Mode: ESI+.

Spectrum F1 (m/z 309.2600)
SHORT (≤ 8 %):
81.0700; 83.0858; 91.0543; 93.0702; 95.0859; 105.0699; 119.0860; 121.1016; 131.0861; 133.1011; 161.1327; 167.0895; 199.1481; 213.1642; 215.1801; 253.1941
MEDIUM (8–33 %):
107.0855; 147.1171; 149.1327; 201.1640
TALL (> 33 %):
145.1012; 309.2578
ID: Tentative composition C23H33+. Retention time: 384 s.
Annotated peaks: 309.2578 C23H33+ (precursor); 215.1801 C16H23+; 213.1642 C16H21+; 201.1640 C15H21+; 199.1481 C15H19+; 161.1327 C12H17+; 149.1327 C11H17+; 147.1171 C11H15+; 145.1012 C11H13+; 133.1011 C10H13+; 131.0861 C10H11+; 121.1016 C9H13+; 119.0860 C9H11+; 107.0855 C8H11+; 105.0699 C8H9+; 95.0859 C7H11+; 93.0702 C7H9+; 91.0543 C7H7+; 83.0858 C6H11+; 81.0700 C6H9+

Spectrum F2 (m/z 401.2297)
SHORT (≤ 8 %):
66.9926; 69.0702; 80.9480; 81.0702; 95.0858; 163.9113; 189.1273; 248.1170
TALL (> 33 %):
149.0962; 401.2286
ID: Ion C22H34NaO5+, likely [M+Na]+ of C22H34O5; structure open. A better scan would help confirm this. Retention time: 386 s.
Annotated peaks: 401.2286 C22H34NaO5+ (precursor); 189.1273 C13H17O+; 149.0962 C10H13O+; 95.0858 C7H11+; 81.0702 C6H9+; 69.0702 C5H9+

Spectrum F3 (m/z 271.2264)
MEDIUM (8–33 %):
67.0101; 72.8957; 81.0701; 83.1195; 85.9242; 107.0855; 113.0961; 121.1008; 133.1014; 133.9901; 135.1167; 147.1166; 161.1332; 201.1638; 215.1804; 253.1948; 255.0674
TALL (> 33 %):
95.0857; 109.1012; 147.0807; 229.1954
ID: Tentative composition C16H31O3+. Retention time: 386 s.
Possible structures for C16H30O3 [M+H]+ (probability): CC1(O)CCC2C(C)(C)C(O)CCC2(C)C1CCO, p=0.28; Drimane-3,8,11,12-tetraol, CC1(CO)CCC2C(C)(C)C(O)CCC2(C)C1CO, p=0.10; CC1(C)CCCC2(C)C1C(O)CC(C)(O)C2CCO, p=0.08; none of these, p=0.54
Annotated peaks: 201.1638 C15H21+; 147.1166 C11H15+; 135.1167 C10H15+; 133.1014 C10H13+; 121.1008 C9H13+; 113.0961 C7H13O+; 109.1012 C8H13+; 107.0855 C8H11+; 95.0857 C7H11+; 81.0701 C6H9+

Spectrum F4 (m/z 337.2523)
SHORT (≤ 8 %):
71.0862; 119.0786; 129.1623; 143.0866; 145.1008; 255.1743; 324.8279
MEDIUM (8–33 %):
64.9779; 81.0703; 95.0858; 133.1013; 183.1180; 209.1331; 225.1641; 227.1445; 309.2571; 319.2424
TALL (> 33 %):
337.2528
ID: Tentative composition C24H33O+. A better scan would help confirm this. Retention time: 384 s.
Annotated peaks: 337.2528 C24H33O+ (precursor); 319.2424 C24H31+; 309.2571 C23H33+; 255.1743 C18H23O+; 225.1641 C17H21+; 209.1331 C16H17+; 183.1180 C14H15+; 145.1008 C11H13+; 143.0866 C11H11+; 133.1013 C10H13+; 95.0858 C7H11+; 81.0703 C6H9+; 71.0862 C5H11+

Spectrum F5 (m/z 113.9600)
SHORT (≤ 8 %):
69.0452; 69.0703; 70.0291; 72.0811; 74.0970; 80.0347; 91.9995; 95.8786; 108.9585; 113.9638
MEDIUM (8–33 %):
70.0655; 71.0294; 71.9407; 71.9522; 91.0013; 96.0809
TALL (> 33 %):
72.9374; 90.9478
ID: No formula scored well. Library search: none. Retention time: 386 s.

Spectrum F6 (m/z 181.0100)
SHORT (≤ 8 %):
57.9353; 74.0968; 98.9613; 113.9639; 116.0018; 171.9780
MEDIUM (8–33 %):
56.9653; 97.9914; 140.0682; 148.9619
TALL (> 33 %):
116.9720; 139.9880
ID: Likely inorganic or metal-containing ion. Retention time: 388 s.

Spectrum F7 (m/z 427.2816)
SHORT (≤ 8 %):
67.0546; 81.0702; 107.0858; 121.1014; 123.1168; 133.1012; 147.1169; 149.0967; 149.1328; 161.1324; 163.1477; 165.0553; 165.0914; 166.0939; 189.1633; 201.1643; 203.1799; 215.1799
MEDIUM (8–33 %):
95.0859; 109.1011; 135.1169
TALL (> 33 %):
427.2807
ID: Tentative composition C25H40NaO4+. Retention time: 391 s.
Annotated peaks: 427.2807 C25H40NaO4+ (precursor); 215.1799 C16H23+; 203.1799 C15H23+; 201.1643 C15H21+; 189.1633 C14H21+; 165.0914 C10H13O2+; 165.0553 C9H9O3+; 163.1477 C12H19+; 161.1324 C12H17+; 149.1328 C11H17+; 149.0967 C10H13O+; 147.1169 C11H15+; 135.1169 C10H15+; 133.1012 C10H13+; 123.1168 C9H15+; 121.1014 C9H13+; 109.1011 C8H13+; 107.0858 C8H11+; 95.0859 C7H11+; 81.0702 C6H9+; 67.0546 C5H7+

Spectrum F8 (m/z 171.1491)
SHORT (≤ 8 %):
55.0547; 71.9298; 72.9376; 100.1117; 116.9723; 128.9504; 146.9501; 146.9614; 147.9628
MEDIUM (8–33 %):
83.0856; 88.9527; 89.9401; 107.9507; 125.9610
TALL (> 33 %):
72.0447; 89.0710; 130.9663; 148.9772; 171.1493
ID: Tentative composition C9H19N2O+. Retention time: 388 s.

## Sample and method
Source: Rattus norvegicus
Acquired on: Q Exactive
Preparation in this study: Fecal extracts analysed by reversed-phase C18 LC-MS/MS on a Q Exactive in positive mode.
Sample: material: feces; treatment: control diet; setting: normal light-dark cycle
Project: ONR Primary - Rat - fecal
Repository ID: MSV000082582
